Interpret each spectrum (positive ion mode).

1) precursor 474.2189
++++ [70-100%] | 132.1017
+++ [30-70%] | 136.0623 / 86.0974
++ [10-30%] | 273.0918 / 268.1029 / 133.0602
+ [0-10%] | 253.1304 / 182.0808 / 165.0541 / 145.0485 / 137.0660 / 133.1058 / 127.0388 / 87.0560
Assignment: Small ions: 132.1017 C6H14NO2+, 127.0388 C6H7O3+. Retention time: 27 s.

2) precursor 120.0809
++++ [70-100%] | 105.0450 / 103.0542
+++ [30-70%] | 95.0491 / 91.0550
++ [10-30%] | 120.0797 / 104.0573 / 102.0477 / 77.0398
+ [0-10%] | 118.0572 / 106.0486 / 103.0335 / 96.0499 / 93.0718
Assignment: Composition C8H10N+; not identified further. This scan alone may not settle the call. Retention time: 30 s.

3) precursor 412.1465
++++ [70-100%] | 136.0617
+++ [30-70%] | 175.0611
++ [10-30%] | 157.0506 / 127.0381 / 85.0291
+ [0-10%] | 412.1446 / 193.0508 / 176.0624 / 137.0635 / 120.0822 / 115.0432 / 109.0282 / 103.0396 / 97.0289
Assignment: Best ion formula, uncertain: C16H22N5O8+. Retention time: 44 s.
Assigned peaks: 412.1446 C16H22N5O8+ precursor; 136.0617 C5H6N5+; 127.0381 C6H7O3+; 103.0396 C4H7O3+; 85.0291 C4H5O2+

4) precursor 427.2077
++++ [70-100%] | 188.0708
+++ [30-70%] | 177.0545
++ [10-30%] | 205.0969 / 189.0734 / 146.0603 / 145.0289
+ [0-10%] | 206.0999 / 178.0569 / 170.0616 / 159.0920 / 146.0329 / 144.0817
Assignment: Ion C20H31N2O8+, likely [M+H]+ of C20H30N2O8; structure open. Likely class: Cinnamic acids and derivatives. This scan alone may not settle the call. Retention time: 56 s.
Assigned peaks: 205.0969 C11H13N2O2+; 188.0708 C11H10NO2+; 177.0545 C10H9O3+; 159.0920 C10H11N2+; 146.0603 C9H8NO+; 145.0289 C9H5O2+; 144.0817 C10H10N+
Possible structures for C20H30N2O8 [M+H]+ (probability): COc1cc(C=CC(=O)NCCCCNCC(=O)C(O)C(O)C(O)CO)ccc1O (in silico) 0.18; something else 0.82

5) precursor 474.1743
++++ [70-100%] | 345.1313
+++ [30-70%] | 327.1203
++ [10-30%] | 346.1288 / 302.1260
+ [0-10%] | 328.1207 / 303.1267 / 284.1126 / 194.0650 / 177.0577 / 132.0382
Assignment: [M+H]+ of C20H23N7O7, probably Folinic acid, Nc1nc(=O)c2c([nH]1)NCC(CNc1ccc(C(=O)NC(CCC(=O)O)C(=O)O)cc1)N2C=O. Likely class: Carboxylic acids and derivatives. Retention time: 69 s.
Assigned peaks: 345.1313 C15H17N6O4+; 327.1203 C15H15N6O3+ (piece *C(=O)c1ccc(NCC2CNc3[nH]c(N)nc(=O)c3N2C=O)cc1); 284.1126 C13H18NO6+
Possible structures for C20H23N7O7 [M+H]+ (probability): Folinic acid, Nc1nc(=O)c2c([nH]1)NCC(CNc1ccc(C(=O)NC(CCC(=O)O)C(=O)O)cc1)N2C=O 0.74; CN1C(=O)c2nc(N)nc(=O)n2CC1CNc1ccc(C(=O)NC(CCC(=O)O)C(=O)O)cc1 0.05; 10-Formyltetrahydrofolate, Nc1nc2c(c(=O)[nH]1)NC(CN(C=O)c1ccc(C(=O)NC(CCC(=O)O)C(=O)O)cc1)CN2 0.03; something else 0.18

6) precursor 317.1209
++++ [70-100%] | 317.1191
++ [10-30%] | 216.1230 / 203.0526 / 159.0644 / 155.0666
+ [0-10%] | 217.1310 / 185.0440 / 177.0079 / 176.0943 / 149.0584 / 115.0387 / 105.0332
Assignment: Best ion formula, uncertain: C12H22NaO8+. The call may need more than this one scan. Retention time: 82 s.

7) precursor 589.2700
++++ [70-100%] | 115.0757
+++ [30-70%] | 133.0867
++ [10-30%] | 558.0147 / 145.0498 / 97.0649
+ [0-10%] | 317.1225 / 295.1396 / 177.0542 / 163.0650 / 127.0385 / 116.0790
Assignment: Small ions: 145.0498 C6H9O4+, 115.0757 C6H11O2+, 97.0649 C6H9O+. Retention time: 84 s.

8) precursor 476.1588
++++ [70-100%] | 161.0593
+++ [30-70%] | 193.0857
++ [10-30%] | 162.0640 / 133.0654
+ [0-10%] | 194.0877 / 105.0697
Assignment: Best ion formula, uncertain: C20H30NO10S+. Retention time: 87 s.
Assigned peaks: 193.0857 C11H13O3+; 161.0593 C10H9O2+; 133.0654 C9H9O+; 105.0697 C8H9+

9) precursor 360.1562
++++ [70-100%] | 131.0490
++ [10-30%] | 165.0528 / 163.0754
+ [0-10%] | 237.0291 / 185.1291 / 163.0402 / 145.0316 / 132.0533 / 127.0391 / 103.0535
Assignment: Ranked ion formulas (unconfirmed): C18H22N3O5+ (score 0.39, explains 74%). Small ions: 127.0391 C6H7O3+. Retention time: 106 s.

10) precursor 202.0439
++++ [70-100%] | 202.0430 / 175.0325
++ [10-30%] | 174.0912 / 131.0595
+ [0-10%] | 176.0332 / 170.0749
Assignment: Best ion formula, uncertain: C10H8N3S+. The call may need more than this one scan. Retention time: 126 s.
Assigned peaks: 202.0430 C10H8N3S+ precursor; 175.0325 C9H7N2S+; 131.0595 C8H7N2+
Possible structures (probability): Thiabendazole, c1ccc2[nH]c(-c3cscn3)nc2c1 as [M+H]+ 0.51; 4-(3H-benzimidazol-1-ium-1-yl)-1,3-thiazole, c1ccc2c(c1)[nH]c[n+]2-c1cscn1 as [M+H]+ 0.05; something else 0.44

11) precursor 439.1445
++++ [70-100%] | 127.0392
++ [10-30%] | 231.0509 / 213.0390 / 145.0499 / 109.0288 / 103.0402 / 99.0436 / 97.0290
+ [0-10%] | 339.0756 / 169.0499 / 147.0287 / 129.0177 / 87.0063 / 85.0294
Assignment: Ion C17H27O13+, likely [M+H]+ of C17H26O13; structure open. Likely class: Saccharolipids. Retention time: 151 s.
Assigned peaks: 231.0509 C9H11O7+; 213.0390 C9H9O6+; 169.0499 C8H9O4+; 147.0287 C5H7O5+; 145.0499 C6H9O4+; 129.0177 C5H5O4+; 127.0392 C6H7O3+; 109.0288 C6H5O2+; 99.0436 C5H7O2+; 97.0290 C5H5O2+; 85.0294 C4H5O2+

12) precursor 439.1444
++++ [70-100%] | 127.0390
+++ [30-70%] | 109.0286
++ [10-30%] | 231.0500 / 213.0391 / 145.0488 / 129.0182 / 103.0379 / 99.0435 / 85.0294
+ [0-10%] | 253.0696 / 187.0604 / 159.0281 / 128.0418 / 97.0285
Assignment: Ion C17H27O13+, likely [M+H]+ of C17H26O13; structure open. Likely class: Saccharolipids. Retention time: 152 s.
Assigned peaks: 231.0500 C9H11O7+; 213.0391 C9H9O6+; 187.0604 C8H11O5+; 159.0281 C6H7O5+; 145.0488 C6H9O4+; 129.0182 C5H5O4+; 127.0390 C6H7O3+; 109.0286 C6H5O2+; 99.0435 C5H7O2+; 97.0285 C5H5O2+

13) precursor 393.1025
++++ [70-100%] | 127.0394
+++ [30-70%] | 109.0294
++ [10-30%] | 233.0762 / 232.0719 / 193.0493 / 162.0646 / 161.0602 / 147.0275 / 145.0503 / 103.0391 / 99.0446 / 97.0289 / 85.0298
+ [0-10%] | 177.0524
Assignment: Small ions: 127.0394 C6H7O3+, 103.0391 C4H7O3+, 99.0446 C5H7O2+, 97.0289 C5H5O2+. Retention time: 154 s.

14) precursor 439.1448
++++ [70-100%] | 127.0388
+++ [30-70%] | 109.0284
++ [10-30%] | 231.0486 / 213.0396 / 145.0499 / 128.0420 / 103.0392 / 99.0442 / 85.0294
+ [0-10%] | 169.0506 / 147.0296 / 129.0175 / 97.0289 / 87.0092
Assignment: Ion C17H27O13+, likely [M+H]+ of C17H26O13; structure open. Likely class: Saccharolipids. Retention time: 165 s.
Assigned peaks: 213.0396 C9H9O6+; 147.0296 C5H7O5+; 145.0499 C6H9O4+; 129.0175 C5H5O4+; 127.0388 C6H7O3+; 109.0284 C6H5O2+; 103.0392 C4H7O3+; 99.0442 C5H7O2+; 97.0289 C5H5O2+; 85.0294 C4H5O2+

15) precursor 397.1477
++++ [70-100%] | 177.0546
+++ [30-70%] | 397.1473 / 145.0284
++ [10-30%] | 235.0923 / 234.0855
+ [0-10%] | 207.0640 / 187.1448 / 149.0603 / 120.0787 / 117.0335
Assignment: Ion C17H26NaO9+, likely [M+Na]+ of C17H26O9; structure open. This scan alone may not settle the call. Retention time: 173 s.
Assigned peaks: 397.1473 C17H26NaO9+ precursor; 234.0855 C11H15NaO4+•; 177.0546 C10H9O3+; 149.0603 C9H9O2+; 145.0284 C9H5O2+; 117.0335 C8H5O+
Possible structures for C17H26O9 [M+Na]+ (probability): Dihydrosyringin, COc1cc(CCCO)cc(OC)c1OC1OC(CO)C(O)C(O)C1O 0.38; something else 0.62

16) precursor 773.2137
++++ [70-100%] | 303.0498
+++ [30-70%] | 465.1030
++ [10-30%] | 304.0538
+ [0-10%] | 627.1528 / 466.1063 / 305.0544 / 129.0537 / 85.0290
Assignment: [M+H]+ of C33H40O21; a weak lead is CC1OC(OCC2OC(Oc3cc(O)c4c(=O)c(OC5OC(CO)C(O)C(O)C5O)c(-c5ccc(O)c(O)c5)oc4c3)C(O)C(O)C2O)C(O)C(O)C1O or something close to it. Likely class: Flavonoids. Retention time: 188 s.
Assigned peaks: 465.1030 C21H21O12+; 303.0498 C15H11O7+

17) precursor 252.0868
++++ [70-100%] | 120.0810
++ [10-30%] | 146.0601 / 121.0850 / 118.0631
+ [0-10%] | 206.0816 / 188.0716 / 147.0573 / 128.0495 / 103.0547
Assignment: Tentatively n-carboxyacetyl-d-phenylalanine, O=C(O)CC(=O)NC(Cc1ccccc1)C(=O)O (C12H13NO5, [M+H]+). Retention time: 195 s.
Assigned peaks: 206.0816 C11H12NO3+; 188.0716 C11H10NO2+; 146.0601 C9H8NO+; 120.0810 C8H10N+; 103.0547 C8H7+
Possible structures for C12H13NO5 [M+H]+ (probability): n-carboxyacetyl-d-phenylalanine, O=C(O)CC(=O)NC(Cc1ccccc1)C(=O)O 0.52; something else 0.48

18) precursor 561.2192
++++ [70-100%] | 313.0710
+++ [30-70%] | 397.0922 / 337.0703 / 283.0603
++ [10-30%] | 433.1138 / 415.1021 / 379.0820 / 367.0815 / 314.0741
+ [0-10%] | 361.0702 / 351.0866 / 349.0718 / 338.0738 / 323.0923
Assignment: Composition C25H37O14+; not identified further. This scan alone may not settle the call. Some main peaks are unassigned, so the spectrum may be mixed. Retention time: 222 s.

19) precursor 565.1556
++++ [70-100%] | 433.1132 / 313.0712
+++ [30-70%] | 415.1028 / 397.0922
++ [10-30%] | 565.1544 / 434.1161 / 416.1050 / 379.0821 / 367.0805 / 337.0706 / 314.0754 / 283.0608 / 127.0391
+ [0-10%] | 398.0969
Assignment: [M+H]+ of C26H28O14; a weak lead is O=c1cc(-c2ccc(O)cc2)oc2c(C3OC(CO)C(O)C(O)C3OC3OC(CO)C(O)C3O)c(O)cc(O)c12 or something close to it. Likely class: Flavonoids. Retention time: 224 s.
Assigned peaks: 565.1544 C26H29O14+ precursor; 433.1132 C21H21O10+; 415.1028 C21H19O9+; 397.0922 C21H17O8+; 367.0805 C20H15O7+; 337.0706 C19H13O6+; 313.0712 C17H13O6+; 283.0608 C16H11O5+; 127.0391 C6H7O3+
Possible structures for C26H28O14 [M+H]+ (probability): Isovitexin 2''-O-arabinoside, O=c1cc(-c2ccc(O)cc2)oc2cc(O)c(C3OC(CO)C(O)C(O)C3OC3OCC(O)C(O)C3O)c(O)c12 0.10; O=c1cc(-c2ccc(O)cc2)oc2c(C3OC(CO)C(O)C(O)C3OC3OCC(O)C(O)C3O)c(O)cc(O)c12 0.06; O=c1cc(-c2ccc(O)cc2)oc2c(C3OC(CO)C(O)C(O)C3OC3OC(CO)C(O)C3O)c(O)cc(O)c12 0.04; something else 0.80

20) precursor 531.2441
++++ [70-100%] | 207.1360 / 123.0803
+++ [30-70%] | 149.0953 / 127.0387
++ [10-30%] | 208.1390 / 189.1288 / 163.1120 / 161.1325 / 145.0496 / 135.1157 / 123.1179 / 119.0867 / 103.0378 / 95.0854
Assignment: Small ions: 163.1120 C11H15O+, 161.1325 C12H17+, 145.0496 C6H9O4+, 127.0387 C6H7O3+, 123.0803 C8H11O+, 95.0854 C7H11+. Retention time: 225 s.

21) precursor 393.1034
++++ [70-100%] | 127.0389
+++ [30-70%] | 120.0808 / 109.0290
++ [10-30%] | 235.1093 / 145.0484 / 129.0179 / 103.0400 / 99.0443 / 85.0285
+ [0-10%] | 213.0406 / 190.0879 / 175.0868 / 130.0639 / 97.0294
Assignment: Small ions: 127.0389 C6H7O3+, 120.0808 C8H10N+, 109.0290 C6H5O2+, 99.0443 C5H7O2+, 85.0285 C4H5O2+. Retention time: 231 s.

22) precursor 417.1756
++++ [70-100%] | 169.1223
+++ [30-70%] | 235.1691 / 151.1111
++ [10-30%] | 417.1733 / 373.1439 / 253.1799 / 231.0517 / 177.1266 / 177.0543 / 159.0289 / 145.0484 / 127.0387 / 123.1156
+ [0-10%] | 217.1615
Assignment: Ion C19H29O10+, likely [M+H]+ of C19H28O10; structure open. This scan alone may not settle the call. Retention time: 232 s.
Assigned peaks: 417.1733 C19H29O10+ precursor; 253.1799 C15H25O3+; 235.1691 C15H23O2+; 177.1266 C12H17O+; 177.0543 C10H9O3+; 169.1223 C10H17O2+; 159.0289 C6H7O5+; 151.1111 C10H15O+; 127.0387 C6H7O3+

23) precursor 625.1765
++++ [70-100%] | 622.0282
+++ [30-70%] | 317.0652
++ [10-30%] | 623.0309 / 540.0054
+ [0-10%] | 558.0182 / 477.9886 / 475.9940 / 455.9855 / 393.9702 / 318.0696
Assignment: Composition C28H33O16+; not identified further. Some main peaks are unassigned, so the spectrum may be mixed. Retention time: 241 s.

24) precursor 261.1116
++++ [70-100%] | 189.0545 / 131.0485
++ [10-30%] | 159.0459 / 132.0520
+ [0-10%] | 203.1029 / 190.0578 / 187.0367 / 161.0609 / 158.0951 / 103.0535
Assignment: [M+H]+ of C15H16O4; a weak lead is Isomeranzin, COc1ccc2ccc(=O)oc2c1CC(=O)C(C)C or something close to it. Likely class: Coumarins and derivatives. Retention time: 244 s.
Assigned peaks: 189.0545 C11H9O3+; 131.0485 C9H7O+; 103.0535 C8H7+
Possible structures (probability): Meranzin, COc1ccc2ccc(=O)oc2c1CC(O)C(C)(C)O as [M+H-H2O]+ 0.13; Isomeranzin, COc1ccc2ccc(=O)oc2c1CC(=O)C(C)C as [M+H]+ 0.09; Meranzin, COc1ccc2ccc(=O)oc2c1CC1OC1(C)C as [M+H]+ 0.08; something else 0.70

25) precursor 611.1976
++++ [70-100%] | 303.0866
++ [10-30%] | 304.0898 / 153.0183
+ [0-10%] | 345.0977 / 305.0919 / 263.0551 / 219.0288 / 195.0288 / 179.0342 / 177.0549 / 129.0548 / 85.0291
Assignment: [M+H]+ of C28H34O15; a weak lead is Hesperidin, COc1ccc(C2CC(=O)c3c(O)cc(OC4OC(COC5OC(C)C(O)C(O)C5O)C(O)C(O)C4O)cc3O2)cc1O or something close to it. Likely class: Flavonoids. Retention time: 245 s.
Assigned peaks: 303.0866 C16H15O6+; 263.0551 C13H11O6+; 195.0288 C9H7O5+; 177.0549 C10H9O3+; 153.0183 C7H5O4+; 129.0548 C6H9O3+; 85.0291 C4H5O2+
Possible structures for C28H34O15 [M+H]+ (probability): Hesperidin, COc1ccc(C2CC(=O)c3c(O)cc(OC4OC(COC5OC(C)C(O)C(O)C5O)C(O)C(O)C4O)cc3O2)cc1O 0.52; Neohesperidin, COc1ccc(C2CC(=O)c3c(O)cc(OC4OC(CO)C(O)C(O)C4OC4OC(C)C(O)C(O)C4O)cc3O2)cc1O 0.15; something else 0.33

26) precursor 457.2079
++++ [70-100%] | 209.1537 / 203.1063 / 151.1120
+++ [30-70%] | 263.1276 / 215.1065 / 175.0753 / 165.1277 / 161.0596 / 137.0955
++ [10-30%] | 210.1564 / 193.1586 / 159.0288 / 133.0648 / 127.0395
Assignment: Ion C22H33O10+, likely [M+H]+ of C22H32O10; structure open. Retention time: 255 s.
Assigned peaks: 263.1276 C15H19O4+; 215.1065 C14H15O2+; 209.1537 C13H21O2+; 203.1063 C13H15O2+; 193.1586 C13H21O+; 175.0753 C11H11O2+; 165.1277 C11H17O+; 161.0596 C10H9O2+; 159.0288 C6H7O5+; 151.1120 C10H15O+; 137.0955 C9H13O+; 133.0648 C9H9O+; 127.0395 C6H7O3+
Possible structures for C22H32O10 [M+H]+ (probability): CC1=CC(=O)CC(C)(C)C1C=CC(C)OC1OC(COC(=O)CC(=O)O)C(O)C(O)C1O (in silico) 0.17; something else 0.83

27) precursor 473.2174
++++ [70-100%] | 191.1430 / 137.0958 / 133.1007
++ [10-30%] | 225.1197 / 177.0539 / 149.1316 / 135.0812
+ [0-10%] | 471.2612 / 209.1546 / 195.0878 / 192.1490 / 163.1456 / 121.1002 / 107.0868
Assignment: Best ion formula, uncertain: C26H33O8+. Retention time: 259 s.
Assigned peaks: 209.1546 C13H21O2+; 191.1430 C13H19O+; 177.0539 C10H9O3+; 149.1316 C11H17+; 137.0958 C9H13O+; 135.0812 C9H11O+; 133.1007 C10H13+

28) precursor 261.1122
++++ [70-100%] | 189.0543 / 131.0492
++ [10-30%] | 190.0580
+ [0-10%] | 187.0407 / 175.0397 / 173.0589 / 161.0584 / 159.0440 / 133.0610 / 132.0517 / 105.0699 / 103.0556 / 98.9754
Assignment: [M+H]+ of C15H16O4; a weak lead is Isomeranzin, COc1ccc2ccc(=O)oc2c1CC(=O)C(C)C or something close to it. Likely class: Coumarins and derivatives. Retention time: 260 s.
Assigned peaks: 189.0543 C11H9O3+; 159.0440 C10H7O2+; 131.0492 C9H7O+
Possible structures (probability): Meranzin, COc1ccc2ccc(=O)oc2c1CC(O)C(C)(C)O as [M+H-H2O]+ 0.13; Isomeranzin, COc1ccc2ccc(=O)oc2c1CC(=O)C(C)C as [M+H]+ 0.09; Meranzin, COc1ccc2ccc(=O)oc2c1CC1OC1(C)C as [M+H]+ 0.08; something else 0.70

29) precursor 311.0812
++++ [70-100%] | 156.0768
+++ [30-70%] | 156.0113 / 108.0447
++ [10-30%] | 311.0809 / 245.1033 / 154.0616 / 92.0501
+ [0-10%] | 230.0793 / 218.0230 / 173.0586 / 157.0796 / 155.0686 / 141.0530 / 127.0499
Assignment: [M+H]+ of C12H14N4O4S, probably Sulfadimethoxine, COc1cc(NS(=O)(=O)c2ccc(N)cc2)nc(OC)n1. Likely class: Benzene and substituted derivatives. Retention time: 262 s.
Assigned peaks: 311.0809 C12H15N4O4S+ precursor; 245.1033 C12H13N4O2+; 218.0230 C6H8N3O4S+ (piece *S(=O)(=O)Nc1cc(OC)nc(OC)n1); 156.0768 C6H10N3O2+ (piece *Nc1cc(OC)nc(OC)n1); 156.0113 C6H6NO2S+ (piece *S(=O)(=O)c1ccc(N)cc1); 154.0616 C6H8N3O2+ (piece *Nc1cc(OC)nc(OC)n1); 108.0447 C6H6NO+; 92.0501 C6H6N+ (piece *c1ccc(N)cc1)
Possible structures for C12H14N4O4S [M+H]+ (probability): Sulfadimethoxine, COc1cc(NS(=O)(=O)c2ccc(N)cc2)nc(OC)n1 0.79; sulphamoprine, COc1cc(OC)nc(NS(=O)(=O)c2ccc(N)cc2)n1 0.09; Sulfadoxine, COc1ncnc(NS(=O)(=O)c2ccc(N)cc2)c1OC 0.05; something else 0.07

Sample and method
Source given for the study: food metagenome
MS platform: maXis
This injection: method: dilution 1x; material: orange juice
Data set: GFOP - subsets - Qemistree
Keywords: food, global foodomics
Repository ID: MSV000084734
